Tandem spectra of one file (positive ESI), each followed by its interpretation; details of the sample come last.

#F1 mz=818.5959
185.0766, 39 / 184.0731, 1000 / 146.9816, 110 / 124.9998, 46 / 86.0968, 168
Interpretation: Tentatively the lipid PC 36:2;O2 (C44H84NO10P, [M+H]+). (p = 0.62). RT = 9.6 min.
Peak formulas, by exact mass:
86.0968 = C5H12N+
124.9998 = C2H6O4P+
184.0731 = C5H15NO4P+

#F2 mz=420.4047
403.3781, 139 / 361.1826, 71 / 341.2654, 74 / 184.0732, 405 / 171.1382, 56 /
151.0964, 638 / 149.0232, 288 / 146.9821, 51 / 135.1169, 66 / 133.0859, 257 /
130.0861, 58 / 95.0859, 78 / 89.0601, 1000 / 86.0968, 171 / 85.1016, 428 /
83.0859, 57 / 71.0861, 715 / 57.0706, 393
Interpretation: Mass differences fit NH3 to 403.3781. Small ions: 135.1169 C10H15+, 95.0859 C7H11+, 89.0601 C4H9O2+, 86.0968 C5H12N+, 85.1016 C6H13+, 83.0859 C6H11+, 71.0861 C5H11+, 57.0706 C4H9+. Commonly read as 89.0601 (polyethylene glycol unit), though other structures fit. Formula: undetermined. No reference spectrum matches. RT = 9.6 min

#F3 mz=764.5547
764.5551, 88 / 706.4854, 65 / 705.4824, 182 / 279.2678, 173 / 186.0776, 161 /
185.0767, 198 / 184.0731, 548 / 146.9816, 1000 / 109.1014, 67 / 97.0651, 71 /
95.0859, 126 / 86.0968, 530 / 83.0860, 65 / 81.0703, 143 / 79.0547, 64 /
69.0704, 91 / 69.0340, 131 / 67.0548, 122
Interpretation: Tentatively the lipid PC O-34:3 (C42H80NO7P, [M+Na]+). (p = 0.85). RT = 9.7 min.
Peak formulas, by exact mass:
67.0548 = C5H7+
69.0340 = C4H5O+
69.0704 = C5H9+
79.0547 = C6H7+
81.0703 = C6H9+
83.0860 = C6H11+
86.0968 = C5H12N+
95.0859 = C7H11+
97.0651 = C6H9O+
109.1014 = C8H13+
146.9816 = C2H5NaO4P+
705.4824 = C39H71NaO7P+ (loss of C3H9N)
764.5551 = C42H80NNaO7P+ precursor

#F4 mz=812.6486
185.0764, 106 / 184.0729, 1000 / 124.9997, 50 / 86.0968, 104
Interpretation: Best ion formula, uncertain: C47H91NO7P+. (p = 0.83). RT = 9.7 min.
Peak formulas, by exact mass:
86.0968 = C5H12N+
124.9997 = C2H6O4P+
184.0729 = C5H15NO4P+

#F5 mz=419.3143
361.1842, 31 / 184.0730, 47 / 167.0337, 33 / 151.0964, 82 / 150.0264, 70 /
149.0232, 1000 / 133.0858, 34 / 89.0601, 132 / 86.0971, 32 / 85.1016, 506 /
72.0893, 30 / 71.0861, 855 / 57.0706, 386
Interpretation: Ranked ion formulas (unconfirmed): C26H43O4+, score 0.74. If C26H43O4+: main product ions: 151.0964 C6H15O4+, 149.0232 C8H5O3+, 85.1016 C6H13+, 71.0861 C5H11+, 57.0706 C4H9+. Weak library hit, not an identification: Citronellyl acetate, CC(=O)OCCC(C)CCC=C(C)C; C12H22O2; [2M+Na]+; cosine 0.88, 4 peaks. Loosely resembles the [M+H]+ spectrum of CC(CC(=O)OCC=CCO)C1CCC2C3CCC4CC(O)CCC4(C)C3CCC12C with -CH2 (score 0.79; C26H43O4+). RT = 9.7 min

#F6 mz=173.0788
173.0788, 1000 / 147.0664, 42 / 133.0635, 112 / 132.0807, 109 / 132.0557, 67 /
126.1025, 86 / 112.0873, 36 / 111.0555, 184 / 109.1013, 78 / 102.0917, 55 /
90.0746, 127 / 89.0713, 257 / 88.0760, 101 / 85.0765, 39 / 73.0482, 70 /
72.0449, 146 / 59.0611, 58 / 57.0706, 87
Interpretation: Small ions: 111.0555 C5H7N2O+, 57.0706 C4H9+. Formula: undetermined. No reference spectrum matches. RT = 9.7 min

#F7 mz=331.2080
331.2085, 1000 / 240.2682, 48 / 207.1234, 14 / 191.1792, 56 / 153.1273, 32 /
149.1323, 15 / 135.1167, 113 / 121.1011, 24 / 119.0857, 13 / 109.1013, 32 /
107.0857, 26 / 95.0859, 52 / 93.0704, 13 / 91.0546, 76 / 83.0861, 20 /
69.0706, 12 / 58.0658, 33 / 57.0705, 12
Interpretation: Small ions: 149.1323 C11H17+, 135.1167 C10H15+, 121.1011 C9H13+, 119.0857 C9H11+, 109.1013 C8H13+, 107.0857 C8H11+, 95.0859 C7H11+, 93.0704 C7H9+, 91.0546 C7H7+, 83.0861 C6H11+, 69.0706 C5H9+, 58.0658 C3H8N+, 57.0705 C4H9+. Commonly read as 91.0546 (benzyl or tropylium), though other structures fit. Formula: undetermined. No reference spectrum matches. RT = 9.8 min

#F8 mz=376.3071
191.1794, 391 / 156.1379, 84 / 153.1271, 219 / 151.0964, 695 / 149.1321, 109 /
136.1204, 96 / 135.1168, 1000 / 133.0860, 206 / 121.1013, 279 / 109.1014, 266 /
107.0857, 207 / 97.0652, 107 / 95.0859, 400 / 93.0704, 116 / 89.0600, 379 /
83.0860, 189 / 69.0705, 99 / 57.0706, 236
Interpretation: Ion C20H42NO5+, likely [M+NH4]+ of C20H38O5; structure open. (p = 0.86). RT = 9.8 min.
Peak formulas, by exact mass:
57.0706 = C4H9+
69.0705 = C5H9+
83.0860 = C6H11+
93.0704 = C7H9+
95.0859 = C7H11+
97.0652 = C6H9O+
107.0857 = C8H11+
109.1014 = C8H13+
121.1013 = C9H13+
135.1168 = C10H15+
149.1321 = C11H17+
151.0964 = C6H15O4+
153.1271 = C10H17O+
156.1379 = C9H18NO+
191.1794 = C14H23+

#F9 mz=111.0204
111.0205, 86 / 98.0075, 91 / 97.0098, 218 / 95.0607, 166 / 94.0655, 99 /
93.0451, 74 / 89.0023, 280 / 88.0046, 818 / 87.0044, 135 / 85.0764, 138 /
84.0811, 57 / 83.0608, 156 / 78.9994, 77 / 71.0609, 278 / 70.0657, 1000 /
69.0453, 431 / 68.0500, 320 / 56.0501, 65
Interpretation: Formula: undetermined. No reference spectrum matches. RT = 9.9 min

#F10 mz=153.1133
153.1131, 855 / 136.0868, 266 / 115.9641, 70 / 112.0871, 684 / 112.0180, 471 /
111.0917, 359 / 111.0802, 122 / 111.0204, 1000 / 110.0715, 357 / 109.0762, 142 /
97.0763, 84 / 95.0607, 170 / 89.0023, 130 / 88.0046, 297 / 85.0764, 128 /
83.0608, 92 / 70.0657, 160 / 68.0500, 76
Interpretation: Ion formula C7H13N4+; adduct and structure open. A better scan would help confirm this. (p = 0.98). RT = 9.9 min.
Peak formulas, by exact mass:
68.0500 = C4H6N+ (loss of C3H7N3)
70.0657 = C4H8N+ (loss of C3H5N3)
83.0608 = C4H7N2+ (loss of C3H6N2)
85.0764 = C4H9N2+ (loss of C3H4N2)
95.0607 = C5H7N2+ (loss of C2H6N2)
97.0763 = C5H9N2+ (loss of C2H4N2)
109.0762 = C6H9N2+ (loss of CH4N2)
110.0715 = C5H8N3+ (loss of C2H5N)
111.0917 = C6H11N2+ (loss of CH2N2)
112.0871 = C5H10N3+ (loss of C2H3N)
136.0868 = C7H10N3+ (loss of NH3)
153.1131 = C7H13N4+ precursor

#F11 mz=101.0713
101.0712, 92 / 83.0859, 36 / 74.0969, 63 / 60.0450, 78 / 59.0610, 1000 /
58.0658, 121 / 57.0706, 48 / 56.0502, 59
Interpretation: Ion C4H9N2O+, likely [M+H]+ of C4H8N2O; structure open. (p = 0.80). RT = 10.0 min.
Peak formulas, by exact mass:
56.0502 = C3H6N+ (loss of CH3NO)
58.0658 = C3H8N+ (loss of HNCO)
59.0610 = C2H7N2+ (loss of C2H2O)
60.0450 = C2H6NO+ (loss of C2H3N)
101.0712 = C4H9N2O+ precursor

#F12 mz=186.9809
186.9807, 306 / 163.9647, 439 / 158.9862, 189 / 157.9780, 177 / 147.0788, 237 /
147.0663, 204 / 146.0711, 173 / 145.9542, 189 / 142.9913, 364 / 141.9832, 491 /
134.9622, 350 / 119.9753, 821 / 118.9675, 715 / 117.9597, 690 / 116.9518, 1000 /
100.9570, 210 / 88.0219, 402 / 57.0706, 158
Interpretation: Reads as inorganic or metal-containing ion. (p = 0.80). RT = 10.0 min

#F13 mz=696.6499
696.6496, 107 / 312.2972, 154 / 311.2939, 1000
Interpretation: Ranked ion formulas (unconfirmed): C43H86NO5+, score 0.84. The first would be C43H82O5 as [M+NH4]+. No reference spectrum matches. RT = 10.3 min

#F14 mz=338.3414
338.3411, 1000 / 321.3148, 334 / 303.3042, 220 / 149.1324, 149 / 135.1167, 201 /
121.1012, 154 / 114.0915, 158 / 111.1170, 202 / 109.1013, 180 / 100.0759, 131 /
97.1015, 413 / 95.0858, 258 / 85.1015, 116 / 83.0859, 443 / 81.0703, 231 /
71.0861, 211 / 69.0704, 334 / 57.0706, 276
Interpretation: Ion C22H44NO+, likely [M+H]+ of C22H43NO; structure open. (p = 0.95). RT = 10.7 min.
Peak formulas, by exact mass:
57.0706 = C4H9+
69.0704 = C5H9+
71.0861 = C5H11+
81.0703 = C6H9+
83.0859 = C6H11+
85.1015 = C6H13+
95.0858 = C7H11+
97.1015 = C7H13+
100.0759 = C5H10NO+
109.1013 = C8H13+
111.1170 = C8H15+
114.0915 = C6H12NO+
121.1012 = C9H13+
135.1167 = C10H15+
149.1324 = C11H17+
303.3042 = C22H39+ (loss of H2O + NH3)
321.3148 = C22H41O+ (loss of NH3)
338.3411 = C22H44NO+ precursor

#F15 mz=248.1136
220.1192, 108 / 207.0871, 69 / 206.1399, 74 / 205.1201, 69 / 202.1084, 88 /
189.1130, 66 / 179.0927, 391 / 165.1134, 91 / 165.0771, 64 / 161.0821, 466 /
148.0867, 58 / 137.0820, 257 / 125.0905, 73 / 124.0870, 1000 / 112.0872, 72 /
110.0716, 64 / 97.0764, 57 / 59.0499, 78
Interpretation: Best ion formula, uncertain: C11H14N5O2+. (p = 0.61). RT = 10.9 min.
Peak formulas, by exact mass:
59.0499 = C3H7O+
97.0764 = C5H9N2+
110.0716 = C5H8N3+
112.0872 = C5H10N3+
124.0870 = C6H10N3+
137.0820 = C6H9N4+
148.0867 = C8H10N3+
161.0821 = C8H9N4+ (loss of C3H5NO2)
165.0771 = C7H9N4O+ (loss of C4H5NO)
165.1134 = C8H13N4+ (loss of C3HNO2)
179.0927 = C8H11N4O+ (loss of C3H3NO)
189.1130 = C10H13N4+ (loss of CHNO2)
202.1084 = C10H12N5+ (loss of CH2O2)
207.0871 = C9H11N4O2+ (loss of C2H3N)
220.1192 = C10H14N5O+ (loss of CO)

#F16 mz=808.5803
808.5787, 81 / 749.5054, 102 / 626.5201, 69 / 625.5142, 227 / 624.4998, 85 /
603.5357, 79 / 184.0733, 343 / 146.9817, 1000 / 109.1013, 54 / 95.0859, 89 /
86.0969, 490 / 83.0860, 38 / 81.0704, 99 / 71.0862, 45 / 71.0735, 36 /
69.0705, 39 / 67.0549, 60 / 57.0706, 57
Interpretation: Best ion formula, uncertain: C44H84NNaO8P+. Likely class: Glycerophospholipids. (p = 0.77). RT = 11.0 min.
Peak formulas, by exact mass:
57.0706 = C4H9+
67.0549 = C5H7+
71.0862 = C5H11+
81.0704 = C6H9+
86.0969 = C5H12N+
95.0859 = C7H11+
109.1013 = C8H13+
146.9817 = C2H5NaO4P+
808.5787 = C44H84NNaO8P+ precursor

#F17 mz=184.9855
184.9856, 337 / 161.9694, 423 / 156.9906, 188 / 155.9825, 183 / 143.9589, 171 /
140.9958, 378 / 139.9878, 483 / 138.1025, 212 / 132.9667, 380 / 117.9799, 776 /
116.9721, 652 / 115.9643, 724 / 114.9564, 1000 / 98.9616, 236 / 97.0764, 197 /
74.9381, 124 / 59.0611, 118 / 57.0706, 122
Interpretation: Reads as inorganic or metal-containing ion. (p = 0.80). RT = 11.1 min

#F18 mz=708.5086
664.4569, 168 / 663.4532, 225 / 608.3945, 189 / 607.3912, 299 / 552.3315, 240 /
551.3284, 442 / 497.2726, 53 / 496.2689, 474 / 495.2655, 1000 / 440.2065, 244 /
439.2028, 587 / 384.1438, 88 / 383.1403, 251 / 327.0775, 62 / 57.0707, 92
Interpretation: Mass differences fit C2H7N to 663.4532. Small ions: 57.0707 C4H9+. Formula: undetermined. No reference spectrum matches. RT = 11.2 min

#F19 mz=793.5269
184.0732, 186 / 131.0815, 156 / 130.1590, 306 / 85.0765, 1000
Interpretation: Small ions: 131.0815 C5H11N2O2+, 130.1590 C8H20N+, 85.0765 C4H9N2+. Formula: undetermined. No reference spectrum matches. RT = 11.3 min

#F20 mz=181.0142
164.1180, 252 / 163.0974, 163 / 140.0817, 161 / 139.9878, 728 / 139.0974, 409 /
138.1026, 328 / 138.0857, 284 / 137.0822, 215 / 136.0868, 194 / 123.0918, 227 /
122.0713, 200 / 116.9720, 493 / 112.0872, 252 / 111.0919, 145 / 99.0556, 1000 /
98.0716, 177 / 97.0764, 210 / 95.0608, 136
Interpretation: Formula: undetermined. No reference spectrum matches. RT = 11.3 min

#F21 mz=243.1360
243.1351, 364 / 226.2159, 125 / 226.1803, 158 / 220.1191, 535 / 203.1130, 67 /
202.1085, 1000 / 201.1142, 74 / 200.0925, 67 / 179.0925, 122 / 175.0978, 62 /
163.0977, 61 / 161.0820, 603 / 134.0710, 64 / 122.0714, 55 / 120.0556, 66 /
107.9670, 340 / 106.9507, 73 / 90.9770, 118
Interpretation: Best ion formula, uncertain: C12H15N6+. Another ion of the same compound would help confirm this. (p = 0.89). RT = 11.5 min.
Peak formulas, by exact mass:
120.0556 = C6H6N3+
122.0714 = C6H8N3+
134.0710 = C7H8N3+
161.0820 = C8H9N4+ (loss of C4H6N2)
163.0977 = C8H11N4+ (loss of C4H4N2)
175.0978 = C9H11N4+ (loss of C3H4N2)
200.0925 = C10H10N5+ (loss of C2H5N)
201.1142 = C11H13N4+ (loss of CH2N2)
202.1085 = C10H12N5+ (loss of C2H3N)
243.1351 = C12H15N6+ precursor

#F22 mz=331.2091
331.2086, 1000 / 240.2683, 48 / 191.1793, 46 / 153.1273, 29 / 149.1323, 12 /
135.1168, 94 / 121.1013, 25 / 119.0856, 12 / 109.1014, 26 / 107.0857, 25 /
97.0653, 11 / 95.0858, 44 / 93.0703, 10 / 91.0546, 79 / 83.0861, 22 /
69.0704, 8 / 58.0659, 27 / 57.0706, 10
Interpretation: Small ions: 149.1323 C11H17+, 135.1168 C10H15+, 121.1013 C9H13+, 119.0856 C9H11+, 109.1014 C8H13+, 107.0857 C8H11+, 97.0653 C6H9O+, 95.0858 C7H11+, 93.0703 C7H9+, 91.0546 C7H7+, 83.0861 C6H11+, 69.0704 C5H9+, 58.0659 C3H8N+, 57.0706 C4H9+. Commonly read as 91.0546 (benzyl or tropylium), though other structures fit. Formula: undetermined. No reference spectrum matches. RT = 11.6 min

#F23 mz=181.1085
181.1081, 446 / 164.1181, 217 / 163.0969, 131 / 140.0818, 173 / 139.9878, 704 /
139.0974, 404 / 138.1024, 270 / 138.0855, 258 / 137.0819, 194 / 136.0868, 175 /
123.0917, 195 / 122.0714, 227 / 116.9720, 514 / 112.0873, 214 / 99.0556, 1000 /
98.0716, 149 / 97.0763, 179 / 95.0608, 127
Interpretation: Best ion formula, uncertain: C8H13N4O+. (p = 0.69). RT = 11.7 min.
Peak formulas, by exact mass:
95.0608 = C5H7N2+ (loss of C3H6N2O)
97.0763 = C5H9N2+ (loss of C3H4N2O)
98.0716 = C4H8N3+ (loss of C4H5NO)
99.0556 = C4H7N2O+ (loss of C4H6N2)
112.0873 = C5H10N3+ (loss of C3H3NO)
122.0714 = C6H8N3+ (loss of C2H5NO)
123.0917 = C7H11N2+ (loss of CH2N2O)
136.0868 = C7H10N3+ (loss of CH3NO)
137.0819 = C6H9N4+ (loss of C2H4O)
138.1024 = C7H12N3+ (loss of HNCO)
139.0974 = C6H11N4+ (loss of C2H2O)
140.0818 = C6H10N3O+ (loss of C2H3N)
181.1081 = C8H13N4O+ precursor

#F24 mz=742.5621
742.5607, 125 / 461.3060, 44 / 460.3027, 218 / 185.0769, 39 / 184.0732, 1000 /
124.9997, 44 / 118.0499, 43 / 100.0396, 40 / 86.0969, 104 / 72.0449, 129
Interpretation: Small ions: 86.0969 C5H12N+, 72.0449 C3H6NO+. Formula: undetermined. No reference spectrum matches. RT = 11.7 min

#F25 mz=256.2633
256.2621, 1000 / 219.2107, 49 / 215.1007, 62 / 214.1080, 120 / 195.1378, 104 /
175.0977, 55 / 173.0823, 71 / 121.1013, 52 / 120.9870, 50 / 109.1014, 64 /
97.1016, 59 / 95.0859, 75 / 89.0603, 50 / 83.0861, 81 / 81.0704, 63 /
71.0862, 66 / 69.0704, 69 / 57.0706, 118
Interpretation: Best ion formula, uncertain: C16H34NO+. RT = 11.9 min

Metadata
Mass spectrometer: Q Exactive
Sample metadata: method: polar-C18, positive PRM, Q Exactive Plus; run type: blank
Data set: Massive UTEP BB Pos PRM 04192019
